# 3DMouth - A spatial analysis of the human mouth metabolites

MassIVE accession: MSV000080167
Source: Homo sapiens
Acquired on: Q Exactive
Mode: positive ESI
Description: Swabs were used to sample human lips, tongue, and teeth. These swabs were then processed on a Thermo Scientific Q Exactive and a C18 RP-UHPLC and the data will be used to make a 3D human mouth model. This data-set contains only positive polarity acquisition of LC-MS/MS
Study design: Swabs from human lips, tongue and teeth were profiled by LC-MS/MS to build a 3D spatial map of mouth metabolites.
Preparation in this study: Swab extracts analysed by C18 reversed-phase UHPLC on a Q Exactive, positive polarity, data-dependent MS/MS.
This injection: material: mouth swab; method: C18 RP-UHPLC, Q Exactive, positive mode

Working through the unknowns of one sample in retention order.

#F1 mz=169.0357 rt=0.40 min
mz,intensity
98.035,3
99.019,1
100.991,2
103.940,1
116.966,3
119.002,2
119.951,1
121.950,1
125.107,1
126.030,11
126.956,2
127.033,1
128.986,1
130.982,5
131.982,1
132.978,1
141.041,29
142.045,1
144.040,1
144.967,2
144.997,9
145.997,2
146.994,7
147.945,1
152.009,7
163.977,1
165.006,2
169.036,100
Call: Tentatively Uric acid, O=c1[nH]c(=O)c2[nH]c(O)nc2[nH]1 or a related isomer (C5H4N4O3, [M+H]+). A better scan would help confirm this. Confidence 0.57.
Chance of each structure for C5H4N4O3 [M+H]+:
- 0.43 Uric acid, O=c1[nH]c(=O)c2[nH]c(O)nc2[nH]1
- 0.03 2,4-dihydro-1H-pyrazolo[4,3-d]pyrimidine-3,5,7-trione, O=c1[nH]c(=O)c2[nH][nH]c(=O)c2[nH]1
- 0.54 none of these
Annotated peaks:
- m/z 169.036 C5H5N4O3+ precursor
- m/z 141.041 C4H5N4O2+ loss of CO
- m/z 126.030 C4H4N3O2+ loss of HNCO
- m/z 98.035 C3H4N3O+ loss of C2HNO2

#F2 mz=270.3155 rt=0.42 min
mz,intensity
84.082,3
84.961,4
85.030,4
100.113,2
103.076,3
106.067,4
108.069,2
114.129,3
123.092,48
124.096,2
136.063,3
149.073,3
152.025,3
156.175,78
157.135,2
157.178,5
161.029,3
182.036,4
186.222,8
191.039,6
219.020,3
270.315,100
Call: Tentative composition C18H40N+. Confidence 0.81.
Annotated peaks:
- m/z 270.315 C18H40N+ precursor
- m/z 186.222 C12H28N+ loss of C6H12
- m/z 156.175 C10H22N+
- m/z 114.129 C7H16N+

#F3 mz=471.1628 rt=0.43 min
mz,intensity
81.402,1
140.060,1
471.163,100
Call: Ion formula C20H32KO10+; adduct and structure open. Another ion of the same compound would help confirm this.

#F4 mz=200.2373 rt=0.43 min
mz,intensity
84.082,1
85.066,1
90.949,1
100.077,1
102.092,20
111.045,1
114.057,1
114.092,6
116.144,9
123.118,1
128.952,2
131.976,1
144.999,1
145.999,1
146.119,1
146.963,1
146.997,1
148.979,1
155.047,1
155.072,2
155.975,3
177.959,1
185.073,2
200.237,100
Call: Tentative composition C13H30N+. A better scan would help confirm this.

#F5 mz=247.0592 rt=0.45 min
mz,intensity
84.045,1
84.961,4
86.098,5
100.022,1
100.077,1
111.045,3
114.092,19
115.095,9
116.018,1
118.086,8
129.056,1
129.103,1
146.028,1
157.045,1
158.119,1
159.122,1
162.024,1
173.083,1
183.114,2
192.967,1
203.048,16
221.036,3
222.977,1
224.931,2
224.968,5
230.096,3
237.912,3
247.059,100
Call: Tentative composition C9H12KN4O2+. Another ion of the same compound would help confirm this.

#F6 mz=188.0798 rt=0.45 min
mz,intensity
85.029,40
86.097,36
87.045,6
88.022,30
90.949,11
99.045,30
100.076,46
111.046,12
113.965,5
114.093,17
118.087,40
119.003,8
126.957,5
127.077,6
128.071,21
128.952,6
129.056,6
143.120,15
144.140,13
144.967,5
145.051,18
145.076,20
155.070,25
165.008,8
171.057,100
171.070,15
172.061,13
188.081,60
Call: Ion formula C8H11N3NaO+; adduct and structure open. Another ion of the same compound would help confirm this. Some main peaks are unassigned, so the spectrum may be mixed.

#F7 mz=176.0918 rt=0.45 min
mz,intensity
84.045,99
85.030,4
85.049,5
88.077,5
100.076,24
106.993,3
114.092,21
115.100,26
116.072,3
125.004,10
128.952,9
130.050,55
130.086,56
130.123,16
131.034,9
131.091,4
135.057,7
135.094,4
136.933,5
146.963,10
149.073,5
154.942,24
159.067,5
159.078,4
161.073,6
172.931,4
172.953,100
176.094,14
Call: Ion formula C7H14NO4+; adduct and structure open. Class: Carboxylic acids and derivatives. Confidence 1.00.
Annotated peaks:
- m/z 176.094 C7H14NO4+ precursor
- m/z 159.067 C7H11O4+ loss of NH3
- m/z 131.034 C5H7O4+ loss of C2H7N
- m/z 130.086 C6H12NO2+ loss of CH2O2
- m/z 130.050 C5H8NO3+ loss of C2H6O
- m/z 114.092 C6H12NO+ loss of CH2O3
- m/z 100.076 C5H10NO+ loss of C2H4O3
- m/z 88.077 C4H10NO+ loss of C3H4O3
- m/z 85.030 C4H5O2+ loss of C3H9NO2
- m/z 84.045 C4H6NO+ loss of C3H8O3

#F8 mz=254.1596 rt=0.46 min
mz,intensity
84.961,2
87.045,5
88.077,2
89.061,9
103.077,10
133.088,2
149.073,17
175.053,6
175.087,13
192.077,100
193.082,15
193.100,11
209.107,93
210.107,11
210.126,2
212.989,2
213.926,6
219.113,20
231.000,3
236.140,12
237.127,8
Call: Low-mass fragments fit 103.077 C5H11O2+, 89.061 C4H9O2+. No formula scored well. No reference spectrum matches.
